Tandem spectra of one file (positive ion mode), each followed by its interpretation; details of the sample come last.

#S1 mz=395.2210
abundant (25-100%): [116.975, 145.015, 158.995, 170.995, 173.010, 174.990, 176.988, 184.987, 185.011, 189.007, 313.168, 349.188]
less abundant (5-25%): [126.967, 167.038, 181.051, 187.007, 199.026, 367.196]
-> Reads as metal adduct ion. This scan alone may not settle the call. Eluted at 910 s.

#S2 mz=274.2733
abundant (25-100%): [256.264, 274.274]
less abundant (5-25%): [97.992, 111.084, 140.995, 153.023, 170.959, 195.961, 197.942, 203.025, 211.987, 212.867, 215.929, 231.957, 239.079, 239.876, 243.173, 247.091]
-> Tentative composition C16H36NO2+. Eluted at 838 s.

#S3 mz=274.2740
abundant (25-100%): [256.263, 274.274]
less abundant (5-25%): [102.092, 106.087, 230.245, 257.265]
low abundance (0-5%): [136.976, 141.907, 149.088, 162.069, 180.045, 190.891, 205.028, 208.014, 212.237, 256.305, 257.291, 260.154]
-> Tentative composition C16H36NO2+. Eluted at 836 s.
Possible structures (probability): 0.21 Palmitic acid, CCCCCCCCCCCCCCCC(=O)O as [M+NH4]+; 0.06 Lauryldiethanolamine, CCCCCCCCCCCCN(CCO)CCO as [M+H]+; 0.73 something else
Assigned peaks: 102.092: C5H12NO+; 106.087: C4H12NO2+; 212.237: C14H30N+; 256.263: C16H34NO+; 274.274: C16H36NO2+ precursor

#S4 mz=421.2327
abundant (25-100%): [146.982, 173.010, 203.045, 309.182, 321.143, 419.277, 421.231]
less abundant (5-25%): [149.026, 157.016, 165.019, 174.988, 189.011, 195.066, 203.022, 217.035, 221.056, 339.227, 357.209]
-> Tentatively Tri(butoxyethyl)phosphate, CCCCOCCOP(=O)(OCCOCCCC)OCCOCCCC (C18H39O7P, [M+Na]+). Eluted at 1117 s.

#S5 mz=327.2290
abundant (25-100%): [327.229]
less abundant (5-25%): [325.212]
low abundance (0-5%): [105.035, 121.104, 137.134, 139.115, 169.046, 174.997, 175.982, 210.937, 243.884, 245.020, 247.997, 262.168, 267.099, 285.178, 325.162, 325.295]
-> Tentative composition C20H32NaO2+. Another ion of the same compound would help confirm this. Eluted at 878 s.

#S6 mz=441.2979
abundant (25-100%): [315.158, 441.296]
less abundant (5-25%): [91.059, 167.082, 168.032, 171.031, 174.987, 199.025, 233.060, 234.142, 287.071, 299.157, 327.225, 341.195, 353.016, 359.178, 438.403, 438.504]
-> [M+Na]+ of C26H42O4; a weak lead is Diisononyl phthalate, CC(C)CCCCCCOC(=O)c1ccccc1C(=O)OCCCCCCC(C)C or something close to it. Eluted at 888 s.

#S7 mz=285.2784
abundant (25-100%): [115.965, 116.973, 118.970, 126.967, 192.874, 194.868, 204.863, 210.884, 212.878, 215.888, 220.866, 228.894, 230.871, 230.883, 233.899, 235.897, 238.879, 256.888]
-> Reads as inorganic or metal-containing ion. Eluted at 680 s.

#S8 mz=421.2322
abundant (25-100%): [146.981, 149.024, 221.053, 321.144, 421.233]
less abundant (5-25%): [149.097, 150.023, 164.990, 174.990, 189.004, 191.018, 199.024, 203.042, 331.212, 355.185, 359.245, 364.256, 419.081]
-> Likely Tri(butoxyethyl)phosphate, CCCCOCCOP(=O)(OCCOCCCC)OCCOCCCC (C18H39O7P, [M+Na]+). Eluted at 870 s.

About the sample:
Sample origin: Homo sapiens
Mass spectrometer: maXis
Study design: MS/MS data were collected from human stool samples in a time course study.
Material: stool
Method: maXis instrument, MS/MS
Study: Human Stool Study from Human Stool
